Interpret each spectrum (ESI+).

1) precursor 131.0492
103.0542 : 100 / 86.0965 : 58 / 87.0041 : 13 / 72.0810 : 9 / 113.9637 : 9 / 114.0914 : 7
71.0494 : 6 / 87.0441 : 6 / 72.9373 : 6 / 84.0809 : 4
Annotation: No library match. Formula: undetermined. Precursor loses CO to 103.0542. By mass alone: 103.0542 C8H7+. Retention time: 31 s.

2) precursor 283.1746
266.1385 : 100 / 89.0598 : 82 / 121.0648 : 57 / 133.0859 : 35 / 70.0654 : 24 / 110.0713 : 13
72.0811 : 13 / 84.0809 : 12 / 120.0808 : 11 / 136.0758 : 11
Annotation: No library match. Formula: undetermined. By mass alone: 120.0808 C8H10N+, 89.0598 C4H9O2+, 84.0809 C5H10N+, 72.0811 C4H10N+, 70.0654 C4H8N+. Retention time: 31 s.

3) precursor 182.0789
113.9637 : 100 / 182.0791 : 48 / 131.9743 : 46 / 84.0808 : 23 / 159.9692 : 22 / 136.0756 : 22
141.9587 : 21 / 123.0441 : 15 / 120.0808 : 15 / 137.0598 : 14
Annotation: Ion formula C7H13NNaO3+; adduct and structure open. Another ion of the same compound would help confirm this. Much of the strong signal is not assigned to this ion. Retention time: 32 s.

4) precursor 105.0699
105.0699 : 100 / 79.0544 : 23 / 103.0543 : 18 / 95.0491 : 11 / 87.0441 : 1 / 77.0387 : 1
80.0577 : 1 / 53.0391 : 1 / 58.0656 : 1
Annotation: Ion formula C8H9+; adduct and structure open. Retention time: 33 s.

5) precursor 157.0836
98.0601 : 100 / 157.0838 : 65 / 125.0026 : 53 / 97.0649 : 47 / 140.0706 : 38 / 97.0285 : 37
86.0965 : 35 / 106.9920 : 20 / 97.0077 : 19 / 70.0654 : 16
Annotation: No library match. Formula: undetermined. Retention time: 34 s.

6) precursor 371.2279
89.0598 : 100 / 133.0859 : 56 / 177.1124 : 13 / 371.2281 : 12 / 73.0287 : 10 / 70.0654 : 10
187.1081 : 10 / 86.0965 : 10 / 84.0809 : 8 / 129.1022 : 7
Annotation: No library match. Ranked ion formulas (unconfirmed): C17H31N4O5+ (score 0.34, explains 100%). By mass alone: 89.0598 C4H9O2+, 86.0965 C5H12N+, 84.0809 C5H10N+, 73.0287 C3H5O2+, 70.0654 C4H8N+. Retention time: 36 s.

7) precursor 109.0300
81.0336 : 100 C5H5O+ loss of CO / 109.0284 : 32 precursor / 87.0041 : 25 / 53.0391 : 11 C4H5+ loss of C2O2 / 82.0369 : 4 / 81.0699 : 3
86.0065 : 3 / 79.0544 : 2 / 96.0093 : 2 / 77.9989 : 2
Annotation: Ion C6H5O2+, likely [M+H]+ of C6H4O2; structure open. Confidence 0.80. Retention time: 37 s.
Candidates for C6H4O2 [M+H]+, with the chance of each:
- 30% 1,4-benzoquinone, O=C1C=CC(=O)C=C1
- 7% 1,2-Benzoquinone, O=C1C=CC=CC1=O
- 4% 7-oxabicyclo[2.2.1]hepta-3,5-dien-2-one, O=C1C=C2C=CC1O2
- 59% something else

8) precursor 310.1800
213.1234 : 100 / 70.0655 : 87 C4H8N+ / 89.0597 : 49 / 310.1758 : 48 / 73.0287 : 41 C3H5O2+ / 126.0550 : 27 C6H8NO2+ loss of C14H16
116.0705 : 25 C5H10NO2+ loss of C15H14 / 84.0809 : 25 C5H10N+ / 86.0965 : 24 C5H12N+ / 133.0861 : 22
Annotation: Tentative composition C20H24NO2+. This spectrum alone may not be enough to confirm it. Confidence 0.54. Retention time: 38 s.

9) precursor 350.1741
116.0707 : 100 C5H10NO2+ / 136.0758 : 51 C8H10NO+ / 260.0583 : 47 / 86.0966 : 34 C5H12N+ / 70.0654 : 34 C4H8N+ / 142.0863 : 26 C7H12NO2+
218.1039 : 23 C12H14N2O2+• / 207.1126 : 23 C11H15N2O2+ loss of C3H13NO3S / 84.0445 : 19 C4H6NO+ / 305.1155 : 17 C12H21N2O5S+ loss of C2H7N
Annotation: Tentative composition C14H28N3O5S+. This spectrum alone may not be enough to confirm it. Confidence 0.60. Retention time: 38 s.
Candidates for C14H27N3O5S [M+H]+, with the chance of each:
- 27% Thr-Val-Met, CSCCC(NC(=O)C(NC(=O)C(N)C(C)O)C(C)C)C(=O)O
- 73% something else

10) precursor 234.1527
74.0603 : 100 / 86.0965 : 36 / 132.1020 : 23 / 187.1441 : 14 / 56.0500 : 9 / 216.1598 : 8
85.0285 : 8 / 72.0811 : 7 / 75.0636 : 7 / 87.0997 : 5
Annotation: Ion C10H21N2O4+, likely [M+H]+ of C10H20N2O4; structure open. Class: Carboxylic acids and derivatives. The selected precursor is its M+1 isotope peak. Confidence 0.93. Retention time: 39 s.

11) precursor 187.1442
146.0600 : 100 / 145.1336 : 90 C7H17N2O+ loss of C2H2O / 128.1070 : 79 C7H14NO+ loss of C2H5NO / 86.0965 : 64 C5H12N+ loss of C4H7NO2 / 118.0651 : 24 / 187.1440 : 23 precursor
144.0807 : 20 / 141.0911 : 18 C8H13O2+ loss of CH6N2 / 114.0914 : 15 C6H12NO+ loss of C3H7NO / 81.0700 : 13 C6H9+ loss of C3H10N2O2
Annotation: Ion C9H19N2O2+, likely [M+H]+ of C9H18N2O2; structure open. Class: Carboxylic acids and derivatives. Confidence 0.91. Retention time: 40 s.
Candidates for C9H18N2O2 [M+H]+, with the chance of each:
- 14% N-(5-acetamidopentyl)acetamide, CC(=O)NCCCCCNC(C)=O
- 5% N-(4-acetamidobutyl)propanamide, CCC(=O)NCCCCNC(C)=O (in silico)
- 81% something else

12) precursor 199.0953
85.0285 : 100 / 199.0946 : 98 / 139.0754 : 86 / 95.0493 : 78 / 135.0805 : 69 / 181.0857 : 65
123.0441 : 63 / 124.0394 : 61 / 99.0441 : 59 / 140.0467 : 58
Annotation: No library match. Formula: undetermined. Precursor loses H2O to 181.0857, C2H4O2 to 139.0754, CH2O2 + H2O to 135.0805. By mass alone: 85.0285 C4H5O2+. Retention time: 41 s.

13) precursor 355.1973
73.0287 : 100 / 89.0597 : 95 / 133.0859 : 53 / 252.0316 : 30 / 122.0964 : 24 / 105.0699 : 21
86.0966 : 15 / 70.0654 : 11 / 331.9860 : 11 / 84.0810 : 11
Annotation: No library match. Ranked ion formulas (unconfirmed): C16H27N4O5+ (score 0.13, explains 89%). By mass alone: 122.0964 C8H12N+, 105.0699 C8H9+, 89.0597 C4H9O2+, 86.0966 C5H12N+, 84.0810 C5H10N+, 73.0287 C3H5O2+, 70.0654 C4H8N+. Retention time: 41 s.

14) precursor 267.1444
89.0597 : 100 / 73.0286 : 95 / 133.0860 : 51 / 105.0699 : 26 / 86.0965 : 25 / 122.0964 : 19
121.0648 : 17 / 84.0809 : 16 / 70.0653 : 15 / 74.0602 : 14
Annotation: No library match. Ranked ion formulas (unconfirmed): C12H19N4O3+ (score 0.45, explains 93%). By mass alone: 122.0964 C8H12N+, 89.0597 C4H9O2+, 86.0965 C5H12N+, 84.0809 C5H10N+, 74.0602 C3H8NO+, 73.0286 C3H5O2+, 70.0653 C4H8N+. Retention time: 42 s.

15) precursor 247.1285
86.0965 : 100 C5H12N+ loss of C5H7NO5 / 116.0706 : 68 C5H10NO2+ loss of C5H9NO3 / 132.1019 : 65 C6H14NO2+ loss of C4H5NO3 / 201.1234 : 46 C9H17N2O3+ loss of CH2O2 / 104.0529 : 40 / 88.0394 : 36 C3H6NO2+ loss of C7H13NO3
70.0654 : 33 C4H8N+ loss of C6H11NO5 / 166.0863 : 22 C9H12NO2+ loss of CH7NO3 / 56.0499 : 17 C3H6N+ loss of C7H13NO5 / 141.1021 : 17 C7H13N2O+ loss of C3H6O4
Annotation: [M+H]+ of C10H18N2O5; a weak lead is Asp-Ile, CCC(C)C(NC(=O)C(N)CC(=O)O)C(=O)O or something close to it. Class: Carboxylic acids and derivatives. Confidence 0.62. Retention time: 42 s.
Candidates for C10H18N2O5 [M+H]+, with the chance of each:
- 62% Asp-Ile, CCC(C)C(NC(=O)C(N)CC(=O)O)C(=O)O
- 11% aspartylleucine, CC(C)CC(NC(=O)C(N)CC(=O)O)C(=O)O
- 27% something else

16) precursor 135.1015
73.0650 : 100 C4H9O+ (piece *CCOCC) / 59.0496 : 26 C3H7O+ loss of C3H8O2 / 89.0597 : 17 C4H9O2+ loss of C2H6O / 73.0287 : 6 C3H5O2+ loss of C3H10O / 107.0854 : 4 / 56.9653 : 3
91.0543 : 3 / 107.0492 : 3 / 74.0683 : 2 / 57.0340 : 2
Annotation: [M+H]+ of C6H14O3, probably 2-(2-Ethoxyethoxy)ethanol, CCOCCOCCO. Class: Organooxygen compounds. Confidence 0.79. Retention time: 42 s.
Candidates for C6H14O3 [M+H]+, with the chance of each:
- 79% 2-(2-Ethoxyethoxy)ethanol, CCOCCOCCO
- 21% something else

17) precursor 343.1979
86.0965 : 100 C5H12N+ / 116.0706 : 81 C5H10NO2+ / 228.1343 : 51 C10H18N3O3+ loss of C5H9NO2 / 183.1129 : 30 C9H15N2O2+ loss of C6H12N2O3 / 70.0654 : 25 C4H8N+ / 196.0605 : 25 C9H10NO4+ loss of C6H17N3O
89.0597 : 21 C4H9O2+ / 106.0287 : 19 C6H4NO+ / 211.1077 : 18 C10H15N2O3+ loss of C5H12N2O2 / 175.0864 : 18 C10H11N2O+ loss of C5H16N2O4
Annotation: [M+H]+ of C15H26N4O5; a weak lead is Leu-Asn-Pro, CC(C)CC(N)C(=O)NC(CC(N)=O)C(=O)N1CCCC1C(=O)O or something close to it. Class: Polypeptides. Confidence 0.51. Retention time: 43 s.
Candidates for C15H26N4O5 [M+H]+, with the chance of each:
- 51% Leu-Asn-Pro, CC(C)CC(N)C(=O)NC(CC(N)=O)C(=O)N1CCCC1C(=O)O
- 8% Ile-Asn-Pro, CCC(C)C(N)C(=O)NC(CC(N)=O)C(=O)N1CCCC1C(=O)O
- 41% something else

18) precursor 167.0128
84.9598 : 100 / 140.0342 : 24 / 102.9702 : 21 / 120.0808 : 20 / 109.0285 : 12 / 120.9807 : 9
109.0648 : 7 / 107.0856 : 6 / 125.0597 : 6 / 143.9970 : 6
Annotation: Likely calcium adduct ion: CaC5H7N2O2+. Confidence 0.86. Retention time: 43 s.

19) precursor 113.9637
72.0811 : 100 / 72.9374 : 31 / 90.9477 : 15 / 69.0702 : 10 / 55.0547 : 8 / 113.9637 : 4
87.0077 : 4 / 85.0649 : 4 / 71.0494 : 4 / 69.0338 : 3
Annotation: Likely iron adduct ion: FeC2H4NO+. A better scan would help confirm this. Confidence 0.95. Retention time: 45 s.

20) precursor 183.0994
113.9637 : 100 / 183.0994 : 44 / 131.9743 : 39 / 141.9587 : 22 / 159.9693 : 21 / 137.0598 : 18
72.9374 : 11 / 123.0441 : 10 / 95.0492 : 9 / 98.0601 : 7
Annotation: Reads as inorganic or metal-containing ion. A better scan would help confirm this. Confidence 0.78. Retention time: 45 s.

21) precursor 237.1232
105.0335 : 100 C7H5O+ loss of C5H12N2O2 / 174.0914 : 74 C11H12NO+ loss of CH5NO2 / 166.0863 : 46 C9H12NO2+ loss of C3H5NO / 120.0808 : 39 C8H10N+ loss of C4H7NO3 / 237.1234 : 24 precursor / 70.0654 : 15 C4H8N+ loss of C8H9NO3
116.0706 : 10 C5H10NO2+ loss of C7H7NO / 191.1179 : 8 C11H15N2O+ loss of CH2O2 / 86.0965 : 7 C5H12N+ loss of C7H5NO3 / 72.0811 : 6 C4H10N+ loss of C8H7NO3
Annotation: [M+H]+ of C12H16N2O3; best candidate, uncertain: n5-benzoylornithine, NC(CCCNC(=O)c1ccccc1)C(=O)O. Class: Carboxylic acids and derivatives. Confidence 0.63. Retention time: 46 s.
Candidates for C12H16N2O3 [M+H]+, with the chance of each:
- 63% n5-benzoylornithine, NC(CCCNC(=O)c1ccccc1)C(=O)O
- 7% 5-amino-2-benzamidopentanoic acid, NCCCC(NC(=O)c1ccccc1)C(=O)O
- 30% something else

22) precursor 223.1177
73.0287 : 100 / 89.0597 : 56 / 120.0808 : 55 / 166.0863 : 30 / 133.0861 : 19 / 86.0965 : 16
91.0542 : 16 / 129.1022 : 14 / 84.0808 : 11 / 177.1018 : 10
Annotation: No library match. Ranked ion formulas (unconfirmed): C10H15N4O2+ (score 0.09, explains 78%). By mass alone: 133.0861 C6H13O3+, 120.0808 C8H10N+, 89.0597 C4H9O2+, 86.0965 C5H12N+, 84.0808 C5H10N+, 73.0287 C3H5O2+. Retention time: 46 s.

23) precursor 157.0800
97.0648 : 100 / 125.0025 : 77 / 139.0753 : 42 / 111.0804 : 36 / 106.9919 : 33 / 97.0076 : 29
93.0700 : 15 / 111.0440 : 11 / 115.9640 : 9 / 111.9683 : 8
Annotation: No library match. Formula: undetermined. By mass alone: 93.0700 C7H9+. Retention time: 48 s.

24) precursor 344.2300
89.0597 : 100 C4H9O2+ / 133.0859 : 56 C6H13O3+ / 116.0705 : 48 / 86.0965 : 46 / 136.0757 : 40 / 327.2010 : 31 C14H31O8+ loss of NH3
72.0810 : 28 / 70.0655 : 18 / 177.1123 : 13 C8H17O4+ loss of C6H17NO4 / 183.1127 : 11
Annotation: Tentative composition C14H34NO8+. Confidence 0.82. Retention time: 50 s.

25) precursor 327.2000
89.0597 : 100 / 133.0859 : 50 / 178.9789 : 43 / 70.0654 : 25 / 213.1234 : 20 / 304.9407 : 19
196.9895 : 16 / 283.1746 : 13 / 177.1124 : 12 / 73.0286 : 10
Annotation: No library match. Formula: undetermined. By mass alone: 89.0597 C4H9O2+, 73.0286 C3H5O2+, 70.0654 C4H8N+. Retention time: 51 s.

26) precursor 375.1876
72.0811 : 100 C4H10N+ / 86.0965 : 84 C5H12N+ / 102.0550 : 52 C4H8NO2+ / 216.0980 : 42 C8H14N3O4+ loss of C7H13NO3 / 244.0925 : 40 C9H14N3O5+ loss of C6H13NO2 / 199.0716 : 29 C8H11N2O4+ loss of C7H16N2O3
226.0826 : 29 C9H12N3O4+ loss of C6H15NO3 / 132.1019 : 28 C6H14NO2+ / 87.0553 : 27 C3H7N2O+ / 84.0445 : 26 C4H6NO+
Annotation: Ion C15H27N4O7+, likely [M+H]+ of C15H26N4O7; structure open. A better scan would help confirm this. Confidence 0.83. Retention time: 51 s.

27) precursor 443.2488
73.0287 : 100 C3H5O2+ / 89.0597 : 88 C4H9O2+ / 133.0858 : 47 C6H13O3+ / 72.0812 : 9 / 86.0966 : 9 / 126.0550 : 9
70.0657 : 8 / 87.0442 : 8 C4H7O2+ / 177.1126 : 8 C8H17O4+ / 116.0707 : 8
Annotation: Ion C19H39O11+, likely [M+H]+ of C19H38O11; structure open. Confidence 0.74. Retention time: 51 s.
Candidates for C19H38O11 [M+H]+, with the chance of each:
- 17% O=COCCOCCOCCOCCOCCOCCOCCOCCOCCO (in silico)
- 5% O=C(O)CCOCCOCCOCCOCCOCCOCCOCCOCCO
- 78% something else

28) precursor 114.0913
72.0810 : 100 C4H10N+ loss of C2H2O / 114.0913 : 33 precursor / 72.9373 : 15 / 69.0701 : 12 C5H9+ loss of CH3NO / 55.0547 : 9 C4H7+ loss of C2H5NO / 90.9476 : 7
87.0077 : 4 / 69.0338 : 4 / 57.0339 : 3 / 67.0545 : 2
Annotation: Ion C6H12NO+, likely [M+H]+ of C6H11NO; structure open. Confidence 0.76. Retention time: 52 s.

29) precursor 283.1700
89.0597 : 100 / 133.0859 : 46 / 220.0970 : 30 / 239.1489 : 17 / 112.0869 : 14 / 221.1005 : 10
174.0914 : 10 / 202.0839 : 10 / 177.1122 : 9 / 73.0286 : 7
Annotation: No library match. Formula: undetermined. By mass alone: 89.0597 C4H9O2+, 73.0286 C3H5O2+. Retention time: 53 s.

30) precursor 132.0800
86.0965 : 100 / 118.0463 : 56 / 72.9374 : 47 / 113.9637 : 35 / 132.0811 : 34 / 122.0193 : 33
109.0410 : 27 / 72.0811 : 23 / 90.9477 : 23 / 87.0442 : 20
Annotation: Tentative composition C9H10N+. A better scan would help confirm this. Much of the strong signal is not assigned to this ion. Retention time: 53 s.

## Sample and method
Source given for the study: environmental samples
Mass spectrometer: Q Exactive
Study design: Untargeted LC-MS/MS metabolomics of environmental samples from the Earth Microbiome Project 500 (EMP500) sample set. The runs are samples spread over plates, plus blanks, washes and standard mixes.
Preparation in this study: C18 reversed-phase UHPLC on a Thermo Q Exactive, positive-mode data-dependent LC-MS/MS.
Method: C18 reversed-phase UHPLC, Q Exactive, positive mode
Data set: EMP 500 Metabolomics
Tags: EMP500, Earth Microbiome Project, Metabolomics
